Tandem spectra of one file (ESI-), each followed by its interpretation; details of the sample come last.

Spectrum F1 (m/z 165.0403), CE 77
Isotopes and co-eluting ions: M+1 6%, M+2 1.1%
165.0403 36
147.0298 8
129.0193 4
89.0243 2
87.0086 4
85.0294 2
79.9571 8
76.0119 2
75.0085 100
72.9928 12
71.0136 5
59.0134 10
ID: [M-H]- of C5H10O6, probably Xylonic acid, O=C(O)C(O)C(O)C(O)CO. Retention 13.0 min.
Ranked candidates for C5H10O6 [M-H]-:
0.79 Xylonic acid, O=C(O)C(O)C(O)C(O)CO
0.21 other
Assigned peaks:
165.0403 precursor
147.0298 C5H7O5-
75.0085 C2H3O3-
72.9928 C2HO3-
71.0136 C3H3O2-
59.0134 C2H3O2- acetate or sugar cross-ring ion

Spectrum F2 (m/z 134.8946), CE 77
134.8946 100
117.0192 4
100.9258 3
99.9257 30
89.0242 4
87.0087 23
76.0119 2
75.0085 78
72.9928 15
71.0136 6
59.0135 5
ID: Not annotated. The spectrum may be mixed. Retention 13.0 min.

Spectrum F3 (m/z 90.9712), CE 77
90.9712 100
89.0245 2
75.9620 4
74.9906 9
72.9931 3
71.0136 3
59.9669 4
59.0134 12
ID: No annotation. Retention 13.0 min.

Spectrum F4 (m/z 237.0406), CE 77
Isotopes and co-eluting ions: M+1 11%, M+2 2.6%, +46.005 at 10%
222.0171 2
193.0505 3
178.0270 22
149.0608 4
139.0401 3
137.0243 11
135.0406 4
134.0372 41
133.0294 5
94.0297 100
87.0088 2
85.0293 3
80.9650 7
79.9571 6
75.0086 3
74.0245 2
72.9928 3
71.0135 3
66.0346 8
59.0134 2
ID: Ion formula C11H9O6-; adduct and structure open. Some main peaks are unassigned, so the spectrum may be mixed. Retention 13.0 min.

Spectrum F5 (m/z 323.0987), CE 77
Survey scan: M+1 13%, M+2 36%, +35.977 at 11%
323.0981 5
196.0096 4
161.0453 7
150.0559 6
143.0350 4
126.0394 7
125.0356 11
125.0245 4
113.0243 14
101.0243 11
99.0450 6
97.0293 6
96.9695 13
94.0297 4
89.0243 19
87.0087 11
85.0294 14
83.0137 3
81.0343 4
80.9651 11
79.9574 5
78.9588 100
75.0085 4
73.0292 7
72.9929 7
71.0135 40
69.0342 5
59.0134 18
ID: C12H19O10-; most likely C12H20O10 as [M-H]-. No structure assigned. Some main peaks are unassigned, so the spectrum may be mixed. Retention 13.1 min.

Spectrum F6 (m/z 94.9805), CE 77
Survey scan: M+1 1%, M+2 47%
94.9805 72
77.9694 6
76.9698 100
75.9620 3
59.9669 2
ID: Reads as inorganic or metal-containing ion. This scan alone may not settle the call. Retention 13.1 min.

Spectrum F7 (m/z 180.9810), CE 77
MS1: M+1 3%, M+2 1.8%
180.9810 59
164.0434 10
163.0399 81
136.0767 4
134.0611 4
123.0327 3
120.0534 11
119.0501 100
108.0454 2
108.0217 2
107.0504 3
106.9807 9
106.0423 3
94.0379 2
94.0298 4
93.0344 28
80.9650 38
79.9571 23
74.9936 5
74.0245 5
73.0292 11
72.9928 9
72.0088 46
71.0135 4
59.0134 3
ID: Small ions: 73.0292 C3H5O2-, 72.9928 C2HO3-. Retention 13.1 min.

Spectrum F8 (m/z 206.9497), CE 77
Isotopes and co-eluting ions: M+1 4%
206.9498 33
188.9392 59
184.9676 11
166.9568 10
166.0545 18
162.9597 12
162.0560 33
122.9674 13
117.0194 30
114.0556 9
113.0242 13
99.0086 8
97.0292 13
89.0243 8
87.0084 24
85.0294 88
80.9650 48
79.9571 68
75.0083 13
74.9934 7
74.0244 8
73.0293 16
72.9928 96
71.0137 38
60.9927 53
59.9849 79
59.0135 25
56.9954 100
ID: Precursor loses H2O to 188.9392, CO2 to 162.9597. Retention 13.1 min.

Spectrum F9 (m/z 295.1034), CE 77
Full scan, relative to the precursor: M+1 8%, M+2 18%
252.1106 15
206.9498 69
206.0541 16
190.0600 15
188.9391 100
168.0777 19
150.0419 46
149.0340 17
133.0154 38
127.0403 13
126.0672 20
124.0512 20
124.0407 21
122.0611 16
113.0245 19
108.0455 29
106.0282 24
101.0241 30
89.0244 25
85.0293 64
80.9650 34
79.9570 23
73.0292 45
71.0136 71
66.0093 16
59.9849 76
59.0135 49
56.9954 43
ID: C11H19O9-; most likely C11H20O9 as [M-H]-. No structure assigned. Some main peaks are unassigned, so the spectrum may be mixed. Retention 13.1 min.

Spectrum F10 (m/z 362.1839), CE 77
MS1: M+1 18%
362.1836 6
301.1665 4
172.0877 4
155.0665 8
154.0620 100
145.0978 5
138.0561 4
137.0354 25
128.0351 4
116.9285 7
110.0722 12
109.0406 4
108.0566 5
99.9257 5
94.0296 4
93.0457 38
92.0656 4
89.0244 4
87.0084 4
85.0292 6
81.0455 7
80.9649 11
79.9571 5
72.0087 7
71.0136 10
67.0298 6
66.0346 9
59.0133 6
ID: Candidate ion formulas, none certain: C17H24N5O4-, score 0.16. Small ions: 154.0620 C6H8N3O2-, 110.0722 C5H8N3-, 93.0457 C5H5N2-, 85.0292 C4H5O2-, 81.0455 C4H5N2-, 72.0087 C2H2NO2-, 71.0136 C3H3O2-, 67.0298 C3H3N2-, 66.0346 C4H4N-, 59.0133 C2H3O2-. Retention 13.1 min.

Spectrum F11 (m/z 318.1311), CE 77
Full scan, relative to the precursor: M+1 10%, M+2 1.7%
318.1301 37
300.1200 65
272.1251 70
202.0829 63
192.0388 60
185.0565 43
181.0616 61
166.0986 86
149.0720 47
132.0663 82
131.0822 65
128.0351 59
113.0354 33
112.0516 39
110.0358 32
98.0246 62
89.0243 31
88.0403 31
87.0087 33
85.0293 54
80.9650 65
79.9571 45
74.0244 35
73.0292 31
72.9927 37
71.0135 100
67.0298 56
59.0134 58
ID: Best ion formula, uncertain: C12H20N3O7-. Retention 13.1 min.
Assigned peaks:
318.1301 precursor
300.1200 C12H18N3O6-
272.1251 C11H18N3O5-
202.0829 C7H12N3O4-
185.0565 C7H9N2O4-
181.0616 C8H9N2O3-
166.0986 C8H12N3O-
149.0720 C8H9N2O-
132.0663 C5H10NO3-
131.0822 C5H11N2O2-
128.0351 C5H6NO3-
113.0354 C4H5N2O2-
112.0516 C4H6N3O-
110.0358 C4H4N3O-
98.0246 C4H4NO2-
89.0243 C3H5O3-
88.0403 C3H6NO2-
87.0087 C3H3O3-
85.0293 C4H5O2-
74.0244 C2H4NO2-
73.0292 C3H5O2-
72.9927 C2HO3-
71.0135 C3H3O2-
67.0298 C3H3N2-
59.0134 C2H3O2-

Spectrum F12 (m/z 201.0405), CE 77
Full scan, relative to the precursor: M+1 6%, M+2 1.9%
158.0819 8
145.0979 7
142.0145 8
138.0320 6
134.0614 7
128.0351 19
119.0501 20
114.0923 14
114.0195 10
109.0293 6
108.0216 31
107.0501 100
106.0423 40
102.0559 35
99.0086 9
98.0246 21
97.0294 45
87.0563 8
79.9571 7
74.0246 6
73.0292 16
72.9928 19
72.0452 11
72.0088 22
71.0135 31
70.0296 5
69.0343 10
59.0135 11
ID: Best ion formula, uncertain: C8H9O6-. Retention 13.1 min.
Assigned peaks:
109.0293 C6H5O2-
108.0216 C6H4O2-•
106.0423 C7H6O-•
99.0086 C4H3O3-
97.0294 C5H5O2-
73.0292 C3H5O2-
72.9928 C2HO3-
71.0135 C3H3O2-
69.0343 C4H5O-
59.0135 C2H3O2-

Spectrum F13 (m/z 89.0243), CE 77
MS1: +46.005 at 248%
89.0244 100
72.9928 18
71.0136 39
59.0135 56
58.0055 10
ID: [M-H]- of C3H6O3; probably Glyceraldehyde, O=CC(O)CO or a near isomer. Class: Organooxygen compounds. Retention 13.2 min.
Ranked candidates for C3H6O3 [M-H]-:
0.15 Glyceraldehyde, O=CC(O)CO
0.04 1,1-dihydroxypropan-2-one, CC(=O)C(O)O
0.81 other
Assigned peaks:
89.0244 precursor
72.9928 C2HO3-
71.0136 C3H3O2-
59.0135 C2H3O2-

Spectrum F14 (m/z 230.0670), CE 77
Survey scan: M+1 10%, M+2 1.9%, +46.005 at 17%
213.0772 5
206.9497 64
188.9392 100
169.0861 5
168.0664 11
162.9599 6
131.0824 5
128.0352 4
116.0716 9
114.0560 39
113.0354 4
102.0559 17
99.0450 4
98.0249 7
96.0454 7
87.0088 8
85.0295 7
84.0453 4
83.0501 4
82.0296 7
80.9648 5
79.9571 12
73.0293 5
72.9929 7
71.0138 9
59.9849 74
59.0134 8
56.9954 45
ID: Best ion formula, uncertain: C9H12NO6-. This ion alone may not settle the call. Some main peaks are unassigned, so the spectrum may be mixed. Retention 13.2 min.

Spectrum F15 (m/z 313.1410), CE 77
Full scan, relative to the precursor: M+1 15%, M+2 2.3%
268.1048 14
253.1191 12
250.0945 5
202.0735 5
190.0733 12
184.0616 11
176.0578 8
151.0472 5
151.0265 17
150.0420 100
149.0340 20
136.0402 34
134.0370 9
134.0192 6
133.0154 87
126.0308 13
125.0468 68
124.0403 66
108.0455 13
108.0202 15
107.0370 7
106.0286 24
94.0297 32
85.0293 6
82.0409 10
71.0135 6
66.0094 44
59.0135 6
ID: Precursor loses C2H4O2 to 253.1191. Small ions: 124.0403 C6H6NO2-, 108.0455 C6H6NO-, 108.0202 C4H2N3O-, 94.0297 C5H4NO-, 85.0293 C4H5O2-, 82.0409 C3H4N3-, 71.0135 C3H3O2-, 59.0135 C2H3O2-. Retention 13.2 min.

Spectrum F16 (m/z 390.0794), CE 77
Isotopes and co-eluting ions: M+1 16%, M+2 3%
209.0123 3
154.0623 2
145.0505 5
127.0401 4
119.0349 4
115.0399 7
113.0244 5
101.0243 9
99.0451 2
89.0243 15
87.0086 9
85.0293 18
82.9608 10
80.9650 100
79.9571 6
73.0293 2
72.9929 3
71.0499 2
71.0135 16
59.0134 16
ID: Candidate ion formulas, none certain: C14H20N3O6S2-, score 0.29. Small ions: 115.0399 C5H7O3-, 101.0243 C4H5O3-, 89.0243 C3H5O3-, 87.0086 C3H3O3-, 85.0293 C4H5O2-, 71.0135 C3H3O2-, 59.0134 C2H3O2-. Retention 13.2 min.

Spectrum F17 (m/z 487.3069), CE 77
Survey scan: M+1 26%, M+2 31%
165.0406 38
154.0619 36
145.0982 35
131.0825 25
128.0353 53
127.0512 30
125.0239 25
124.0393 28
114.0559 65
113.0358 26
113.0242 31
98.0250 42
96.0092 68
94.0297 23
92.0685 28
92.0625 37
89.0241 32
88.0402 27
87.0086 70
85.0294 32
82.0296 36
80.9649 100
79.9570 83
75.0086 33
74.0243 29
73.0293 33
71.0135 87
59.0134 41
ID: Small ions: 154.0619 C6H8N3O2-, 145.0982 C6H13N2O2-, 131.0825 C5H11N2O2-, 128.0353 C5H6NO3-, 127.0512 C5H7N2O2-, 114.0559 C5H8NO2-, 113.0358 C4H5N2O2-, 113.0242 C5H5O3-, 98.0250 C4H4NO2-, 96.0092 C4H2NO2-, 94.0297 C5H4NO-, 89.0241 C3H5O3-, 88.0402 C3H6NO2-, 87.0086 C3H3O3-, 85.0294 C4H5O2-, 82.0296 C4H4NO-, 75.0086 C2H3O3-, 74.0243 C2H4NO2-, 73.0293 C3H5O2-, 71.0135 C3H3O2-, 59.0134 C2H3O2-. Retention 13.2 min.

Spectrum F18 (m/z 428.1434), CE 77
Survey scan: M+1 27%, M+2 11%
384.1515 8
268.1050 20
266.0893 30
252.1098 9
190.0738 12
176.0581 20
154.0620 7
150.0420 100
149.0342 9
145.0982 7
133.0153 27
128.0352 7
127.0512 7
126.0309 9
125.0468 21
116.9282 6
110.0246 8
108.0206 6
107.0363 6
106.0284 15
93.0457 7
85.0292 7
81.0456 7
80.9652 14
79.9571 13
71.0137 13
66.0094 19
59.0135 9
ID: Candidate ion formulas, none certain: C17H26N5O4S2-, score 0.22; C17H18N9O5-, score 0.11. Precursor loses C6H10O5 to 266.0893. Small ions: 154.0620 C6H8N3O2-, 145.0982 C6H13N2O2-, 128.0352 C5H6NO3-, 127.0512 C5H7N2O2-, 110.0246 C5H4NO2-, 107.0363 C4H3N4-, 93.0457 C5H5N2-, 85.0292 C4H5O2-, 81.0456 C4H5N2-, 71.0137 C3H3O2-, 59.0135 C2H3O2-. Retention 13.2 min.

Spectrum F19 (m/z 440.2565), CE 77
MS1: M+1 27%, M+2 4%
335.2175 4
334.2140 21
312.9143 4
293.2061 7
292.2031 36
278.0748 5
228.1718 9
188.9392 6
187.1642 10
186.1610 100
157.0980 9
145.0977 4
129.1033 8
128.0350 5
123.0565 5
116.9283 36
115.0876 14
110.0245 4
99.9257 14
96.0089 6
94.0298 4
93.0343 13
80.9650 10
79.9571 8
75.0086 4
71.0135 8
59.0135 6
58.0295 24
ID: Small ions: 157.0980 C7H13N2O2-, 129.1033 C6H13N2O-, 123.0565 C6H7N2O-, 115.0876 C5H11N2O-, 96.0089 C4H2NO2-, 93.0343 C6H5O-, 71.0135 C3H3O2-, 59.0135 C2H3O2-, 58.0295 C2H4NO-. Retention 13.2 min.

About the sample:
Organism listed for the study: Mus musculus
Mass spectrometer: Thermo Q Exactive Orbitrap
Preparation in this study: Stool homogenized in 50% acetonitrile, extracted with cold methanol containing labelled internal standards; 10 uL injected on HILIC (ZIC-pHILIC) LC-MS, Q Exactive Orbitrap, full scan with polarity switching, 85-1275 m/z; IDEOM processing.
Sample metadata: chromatography: HILIC; Merck SeQuant ZIC-pHILIC (150 x 2.1mm,5um); material: Feces
Project: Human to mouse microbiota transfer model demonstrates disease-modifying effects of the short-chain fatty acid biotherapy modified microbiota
